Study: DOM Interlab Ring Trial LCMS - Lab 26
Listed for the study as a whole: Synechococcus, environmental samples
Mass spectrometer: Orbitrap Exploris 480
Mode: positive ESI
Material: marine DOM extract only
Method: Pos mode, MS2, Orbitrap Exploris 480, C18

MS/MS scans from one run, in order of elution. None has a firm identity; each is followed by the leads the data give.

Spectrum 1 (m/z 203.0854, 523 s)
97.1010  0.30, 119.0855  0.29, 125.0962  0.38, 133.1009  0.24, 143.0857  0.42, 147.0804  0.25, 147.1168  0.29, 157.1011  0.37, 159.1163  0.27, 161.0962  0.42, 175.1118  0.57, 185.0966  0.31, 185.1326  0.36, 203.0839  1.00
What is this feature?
Small ions: 125.0962 C8H13O+, 97.1010 C7H13+.

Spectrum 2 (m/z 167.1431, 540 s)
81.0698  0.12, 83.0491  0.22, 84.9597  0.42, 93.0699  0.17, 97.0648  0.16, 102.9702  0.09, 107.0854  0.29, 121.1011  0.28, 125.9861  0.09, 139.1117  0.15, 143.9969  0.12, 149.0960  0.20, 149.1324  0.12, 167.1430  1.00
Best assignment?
The ion is C11H19O+. Confidence 1.00.
Peaks:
  m/z 167.1430 C11H19O+ precursor
  m/z 149.1324 C11H17+
  m/z 139.1117 C9H15O+
  m/z 121.1011 C9H13+
  m/z 107.0854 C8H11+
  m/z 97.0648 C6H9O+
  m/z 93.0699 C7H9+
  m/z 83.0491 C5H7O+
  m/z 81.0698 C6H9+

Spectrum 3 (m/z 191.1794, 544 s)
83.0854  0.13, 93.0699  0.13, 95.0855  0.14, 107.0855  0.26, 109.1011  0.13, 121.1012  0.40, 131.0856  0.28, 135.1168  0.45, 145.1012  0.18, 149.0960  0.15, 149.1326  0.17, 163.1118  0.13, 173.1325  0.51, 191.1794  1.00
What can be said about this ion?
The ion is C14H23+. Confidence 0.98.
Peaks:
  m/z 191.1794 C14H23+ precursor
  m/z 149.1326 C11H17+
  m/z 135.1168 C10H15+
  m/z 121.1012 C9H13+
  m/z 109.1011 C8H13+
  m/z 107.0855 C8H11+
  m/z 95.0855 C7H11+
  m/z 93.0699 C7H9+
  m/z 83.0854 C6H11+

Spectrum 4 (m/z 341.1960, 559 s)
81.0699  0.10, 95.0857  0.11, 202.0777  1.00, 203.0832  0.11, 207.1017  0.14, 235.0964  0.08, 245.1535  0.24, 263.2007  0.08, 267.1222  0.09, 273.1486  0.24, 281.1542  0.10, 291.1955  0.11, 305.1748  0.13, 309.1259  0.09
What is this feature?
Tentative composition C18H29O6+. This spectrum alone may not be enough to confirm it.

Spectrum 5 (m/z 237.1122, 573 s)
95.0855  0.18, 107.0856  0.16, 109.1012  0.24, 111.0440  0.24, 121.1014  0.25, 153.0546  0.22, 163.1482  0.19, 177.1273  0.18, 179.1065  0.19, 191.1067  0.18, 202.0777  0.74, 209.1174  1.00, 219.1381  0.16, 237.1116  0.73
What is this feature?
Tentative composition C13H17O4+. This spectrum alone may not be enough to confirm it. Confidence 0.81.
Peaks:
  m/z 237.1116 C13H17O4+ precursor
  m/z 209.1174 C12H17O3+
  m/z 191.1067 C12H15O2+
  m/z 179.1065 C11H15O2+
  m/z 153.0546 C8H9O3+
  m/z 121.1014 C9H13+
  m/z 111.0440 C6H7O2+
  m/z 109.1012 C8H13+
  m/z 107.0856 C8H11+
  m/z 95.0855 C7H11+

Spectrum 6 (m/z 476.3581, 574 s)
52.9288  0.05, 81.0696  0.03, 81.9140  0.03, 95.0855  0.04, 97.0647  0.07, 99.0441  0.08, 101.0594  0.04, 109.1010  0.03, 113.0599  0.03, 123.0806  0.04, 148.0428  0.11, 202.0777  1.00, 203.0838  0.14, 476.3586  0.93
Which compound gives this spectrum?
Small ions: 99.0441 C5H7O2+, 97.0647 C6H9O+.

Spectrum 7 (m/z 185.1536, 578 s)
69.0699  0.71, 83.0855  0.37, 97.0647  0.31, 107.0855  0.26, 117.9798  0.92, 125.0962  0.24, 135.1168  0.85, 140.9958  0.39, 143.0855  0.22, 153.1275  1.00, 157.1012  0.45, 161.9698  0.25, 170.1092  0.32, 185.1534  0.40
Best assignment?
Likely formula C11H20O2 ([M+H]+, ion C11H21O2+). Confidence 0.87.
Peaks:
  m/z 185.1534 C11H21O2+ precursor
  m/z 153.1275 C10H17O+
  m/z 135.1168 C10H15+
  m/z 125.0962 C8H13O+
  m/z 107.0855 C8H11+
  m/z 97.0647 C6H9O+
  m/z 83.0855 C6H11+
  m/z 69.0699 C5H9+

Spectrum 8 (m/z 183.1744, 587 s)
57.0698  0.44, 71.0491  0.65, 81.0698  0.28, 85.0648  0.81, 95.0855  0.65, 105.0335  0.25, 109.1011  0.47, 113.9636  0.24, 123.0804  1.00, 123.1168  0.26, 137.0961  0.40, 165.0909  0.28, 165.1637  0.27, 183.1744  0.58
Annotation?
Likely formula C12H22O ([M+H]+, ion C12H23O+). Confidence 0.95.
Peaks:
  m/z 183.1744 C12H23O+ precursor
  m/z 165.1637 C12H21+
  m/z 123.1168 C9H15+
  m/z 109.1011 C8H13+
  m/z 95.0855 C7H11+
  m/z 85.0648 C5H9O+
  m/z 81.0698 C6H9+
  m/z 71.0491 C4H7O+
  m/z 57.0698 C4H9+

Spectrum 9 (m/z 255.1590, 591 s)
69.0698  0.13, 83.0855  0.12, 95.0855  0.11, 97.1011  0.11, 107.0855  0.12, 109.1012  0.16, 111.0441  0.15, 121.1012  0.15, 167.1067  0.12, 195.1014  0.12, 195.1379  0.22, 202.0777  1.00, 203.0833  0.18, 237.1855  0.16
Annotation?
Tentative composition C14H23O4+. This spectrum alone may not be enough to confirm it. Confidence 0.70.
Peaks:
  m/z 195.1379 C12H19O2+
  m/z 195.1014 C11H15O3+
  m/z 167.1067 C10H15O2+
  m/z 121.1012 C9H13+
  m/z 111.0441 C6H7O2+
  m/z 109.1012 C8H13+
  m/z 107.0855 C8H11+
  m/z 97.1011 C7H13+
  m/z 95.0855 C7H11+
  m/z 83.0855 C6H11+
  m/z 69.0698 C5H9+

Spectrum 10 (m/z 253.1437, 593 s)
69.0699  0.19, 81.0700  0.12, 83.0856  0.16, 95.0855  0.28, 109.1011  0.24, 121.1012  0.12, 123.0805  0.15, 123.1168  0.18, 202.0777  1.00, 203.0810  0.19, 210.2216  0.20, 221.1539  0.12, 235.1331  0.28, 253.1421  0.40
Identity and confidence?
Tentative composition C14H21O4+. Confidence 0.86.
Peaks:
  m/z 253.1421 C14H21O4+ precursor
  m/z 235.1331 C14H19O3+
  m/z 123.1168 C9H15+
  m/z 121.1012 C9H13+
  m/z 109.1011 C8H13+
  m/z 95.0855 C7H11+
  m/z 83.0856 C6H11+
  m/z 81.0700 C6H9+
  m/z 69.0699 C5H9+

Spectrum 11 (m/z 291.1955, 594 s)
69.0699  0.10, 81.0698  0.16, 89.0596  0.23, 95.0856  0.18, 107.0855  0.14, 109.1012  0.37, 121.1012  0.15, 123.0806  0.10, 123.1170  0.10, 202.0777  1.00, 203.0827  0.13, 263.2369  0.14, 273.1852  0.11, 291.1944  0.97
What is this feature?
Likely formula C18H26O3 ([M+H]+, ion C18H27O3+). Confidence 0.91.
Peaks:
  m/z 291.1944 C18H27O3+ precursor
  m/z 273.1852 C18H25O2+
  m/z 123.1170 C9H15+
  m/z 121.1012 C9H13+
  m/z 109.1012 C8H13+
  m/z 107.0855 C8H11+
  m/z 95.0856 C7H11+
  m/z 81.0698 C6H9+
  m/z 69.0699 C5H9+

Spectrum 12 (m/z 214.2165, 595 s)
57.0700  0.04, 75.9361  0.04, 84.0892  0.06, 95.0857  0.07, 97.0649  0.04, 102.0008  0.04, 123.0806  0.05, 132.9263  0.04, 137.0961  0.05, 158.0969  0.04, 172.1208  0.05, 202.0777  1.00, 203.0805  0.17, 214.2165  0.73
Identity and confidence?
Unassigned.

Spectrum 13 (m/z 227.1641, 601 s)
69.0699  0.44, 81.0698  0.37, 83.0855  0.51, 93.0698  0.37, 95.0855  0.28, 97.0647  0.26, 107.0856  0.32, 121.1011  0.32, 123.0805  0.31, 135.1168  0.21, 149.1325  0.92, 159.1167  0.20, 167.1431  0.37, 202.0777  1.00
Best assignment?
The ion is C13H23O3+. This ion alone may not settle the call. Confidence 0.98.
Peaks:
  m/z 167.1431 C11H19O+
  m/z 159.1167 C12H15+
  m/z 149.1325 C11H17+
  m/z 135.1168 C10H15+
  m/z 121.1011 C9H13+
  m/z 107.0856 C8H11+
  m/z 97.0647 C6H9O+
  m/z 95.0855 C7H11+
  m/z 93.0698 C7H9+
  m/z 83.0855 C6H11+
  m/z 81.0698 C6H9+
  m/z 69.0699 C5H9+

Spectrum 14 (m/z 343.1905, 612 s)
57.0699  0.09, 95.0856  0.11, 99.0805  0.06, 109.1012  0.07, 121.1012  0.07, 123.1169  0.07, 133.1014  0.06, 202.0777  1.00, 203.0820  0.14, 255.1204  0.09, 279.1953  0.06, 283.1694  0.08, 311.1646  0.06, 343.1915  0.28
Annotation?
Tentative composition C21H27O4+. Some main peaks are unassigned, so the spectrum may be mixed.

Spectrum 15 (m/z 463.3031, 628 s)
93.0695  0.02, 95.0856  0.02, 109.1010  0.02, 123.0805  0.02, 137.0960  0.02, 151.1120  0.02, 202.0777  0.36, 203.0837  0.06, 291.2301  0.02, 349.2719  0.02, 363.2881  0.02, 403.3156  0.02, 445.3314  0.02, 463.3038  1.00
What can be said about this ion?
The ion is C25H44NaO6+. This ion alone may not settle the call.

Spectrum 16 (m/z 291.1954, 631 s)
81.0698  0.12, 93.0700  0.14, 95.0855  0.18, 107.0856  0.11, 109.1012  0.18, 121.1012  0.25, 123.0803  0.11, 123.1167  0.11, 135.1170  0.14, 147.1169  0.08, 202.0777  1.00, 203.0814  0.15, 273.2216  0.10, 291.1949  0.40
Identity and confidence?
Likely formula C18H26O3 ([M+H]+, ion C18H27O3+). Confidence 0.83.
Peaks:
  m/z 291.1949 C18H27O3+ precursor
  m/z 147.1169 C11H15+
  m/z 135.1170 C10H15+
  m/z 123.1167 C9H15+
  m/z 121.1012 C9H13+
  m/z 109.1012 C8H13+
  m/z 107.0856 C8H11+
  m/z 95.0855 C7H11+
  m/z 93.0700 C7H9+
  m/z 81.0698 C6H9+

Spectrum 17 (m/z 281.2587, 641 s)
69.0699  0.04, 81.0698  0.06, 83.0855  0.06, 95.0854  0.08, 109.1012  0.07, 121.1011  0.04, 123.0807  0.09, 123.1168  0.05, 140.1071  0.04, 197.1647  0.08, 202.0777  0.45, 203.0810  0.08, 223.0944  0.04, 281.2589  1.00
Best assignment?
Small ions: 140.1071 C8H14NO+, 123.1168 C9H15+, 121.1011 C9H13+, 109.1012 C8H13+, 95.0854 C7H11+, 83.0855 C6H11+, 81.0698 C6H9+, 69.0699 C5H9+.

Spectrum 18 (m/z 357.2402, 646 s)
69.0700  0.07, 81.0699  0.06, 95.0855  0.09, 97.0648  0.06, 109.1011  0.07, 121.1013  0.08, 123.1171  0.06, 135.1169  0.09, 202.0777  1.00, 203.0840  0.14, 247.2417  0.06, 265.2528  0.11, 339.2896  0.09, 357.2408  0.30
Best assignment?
The ion is C18H38KO4+. This ion alone may not settle the call. Some main peaks are unassigned, so the spectrum may be mixed.

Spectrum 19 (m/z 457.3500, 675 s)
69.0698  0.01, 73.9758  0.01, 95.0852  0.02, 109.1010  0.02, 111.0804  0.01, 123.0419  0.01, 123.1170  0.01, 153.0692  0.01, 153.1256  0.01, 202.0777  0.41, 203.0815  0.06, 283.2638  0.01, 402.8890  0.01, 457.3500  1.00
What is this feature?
Tentative composition C24H50NaO6+. This ion alone may not settle the call.

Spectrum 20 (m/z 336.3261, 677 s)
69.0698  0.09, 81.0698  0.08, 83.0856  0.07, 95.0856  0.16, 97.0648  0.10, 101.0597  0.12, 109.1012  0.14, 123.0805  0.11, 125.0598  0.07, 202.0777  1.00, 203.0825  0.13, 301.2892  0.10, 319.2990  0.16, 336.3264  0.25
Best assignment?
Tentative composition C22H42NO+. This ion alone may not settle the call.

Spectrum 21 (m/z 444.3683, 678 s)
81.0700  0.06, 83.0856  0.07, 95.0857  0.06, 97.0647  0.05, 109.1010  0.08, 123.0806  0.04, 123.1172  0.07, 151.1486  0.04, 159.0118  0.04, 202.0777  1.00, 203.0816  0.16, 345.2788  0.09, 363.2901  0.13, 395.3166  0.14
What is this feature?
Tentative composition C25H50NO5+.

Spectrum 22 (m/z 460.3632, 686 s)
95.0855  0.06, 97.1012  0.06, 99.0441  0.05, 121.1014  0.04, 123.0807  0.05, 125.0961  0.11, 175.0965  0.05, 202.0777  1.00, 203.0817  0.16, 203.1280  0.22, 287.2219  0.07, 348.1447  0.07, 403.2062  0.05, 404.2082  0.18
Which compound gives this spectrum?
Small ions: 125.0961 C8H13O+, 97.1012 C7H13+, 95.0855 C7H11+.

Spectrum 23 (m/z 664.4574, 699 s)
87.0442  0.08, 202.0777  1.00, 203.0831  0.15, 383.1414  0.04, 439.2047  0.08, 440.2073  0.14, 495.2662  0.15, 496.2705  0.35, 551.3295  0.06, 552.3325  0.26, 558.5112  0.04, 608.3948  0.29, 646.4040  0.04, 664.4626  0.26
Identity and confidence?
The ion is C42H64O4P+. The selected precursor is its M+1 isotope peak.

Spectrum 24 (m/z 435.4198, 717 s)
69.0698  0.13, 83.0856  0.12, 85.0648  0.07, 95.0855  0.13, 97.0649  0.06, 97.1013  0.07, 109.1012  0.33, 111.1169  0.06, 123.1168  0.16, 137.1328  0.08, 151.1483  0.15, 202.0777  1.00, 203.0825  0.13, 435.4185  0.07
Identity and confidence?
Small ions: 151.1483 C11H19+, 137.1328 C10H17+, 123.1168 C9H15+, 111.1169 C8H15+, 109.1012 C8H13+, 97.1013 C7H13+, 97.0649 C6H9O+, 95.0855 C7H11+, 85.0648 C5H9O+, 83.0856 C6H11+, 69.0698 C5H9+.

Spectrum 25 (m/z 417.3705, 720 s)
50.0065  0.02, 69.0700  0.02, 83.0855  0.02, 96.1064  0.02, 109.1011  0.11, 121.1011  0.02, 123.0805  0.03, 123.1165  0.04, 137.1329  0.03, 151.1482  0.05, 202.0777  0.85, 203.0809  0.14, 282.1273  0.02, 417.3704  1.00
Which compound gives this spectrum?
The ion is C26H50NaO2+. This ion alone may not settle the call.

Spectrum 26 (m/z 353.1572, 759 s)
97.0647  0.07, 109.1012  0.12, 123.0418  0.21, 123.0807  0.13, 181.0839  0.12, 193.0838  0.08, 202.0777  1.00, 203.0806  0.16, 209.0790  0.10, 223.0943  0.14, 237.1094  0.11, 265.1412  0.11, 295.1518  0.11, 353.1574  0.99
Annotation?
Tentative composition C16H26NaO7+. This spectrum alone may not be enough to confirm it. Confidence 0.64.
Peaks:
  m/z 353.1574 C16H26NaO7+ precursor
  m/z 295.1518 C14H24NaO5+
  m/z 265.1412 C13H22NaO4+
  m/z 237.1094 C11H18NaO4+
  m/z 223.0943 C10H16NaO4+
  m/z 209.0790 C9H14NaO4+
  m/z 193.0838 C9H14NaO3+
  m/z 181.0839 C8H14NaO3+
  m/z 123.0418 C5H8NaO2+
  m/z 109.1012 C8H13+
  m/z 97.0647 C6H9O+

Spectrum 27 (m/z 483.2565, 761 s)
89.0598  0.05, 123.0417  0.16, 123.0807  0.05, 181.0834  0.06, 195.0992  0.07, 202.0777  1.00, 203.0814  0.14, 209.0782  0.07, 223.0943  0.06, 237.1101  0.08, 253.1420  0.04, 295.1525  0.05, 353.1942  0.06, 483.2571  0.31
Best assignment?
Small ions: 89.0598 C4H9O2+.

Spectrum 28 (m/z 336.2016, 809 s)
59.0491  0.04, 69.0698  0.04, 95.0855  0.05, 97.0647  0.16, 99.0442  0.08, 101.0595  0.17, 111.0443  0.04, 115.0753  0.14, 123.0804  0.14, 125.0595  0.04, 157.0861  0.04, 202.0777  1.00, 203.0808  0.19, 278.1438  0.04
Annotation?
Tentative composition C15H30NO7+. This spectrum alone may not be enough to confirm it.

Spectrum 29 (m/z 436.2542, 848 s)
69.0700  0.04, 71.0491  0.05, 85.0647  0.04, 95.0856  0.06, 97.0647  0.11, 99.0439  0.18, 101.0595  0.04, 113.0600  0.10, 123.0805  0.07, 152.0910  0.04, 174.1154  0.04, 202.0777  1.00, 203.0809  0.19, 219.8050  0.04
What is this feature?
Tentative composition C20H38NO9+. This spectrum alone may not be enough to confirm it. Confidence 0.64.
Peaks:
  m/z 152.0910 C5H14NO4+
  m/z 113.0600 C6H9O2+
  m/z 101.0595 C5H9O2+
  m/z 99.0439 C5H7O2+
  m/z 97.0647 C6H9O+
  m/z 95.0856 C7H11+
  m/z 71.0491 C4H7O+
  m/z 69.0700 C5H9+
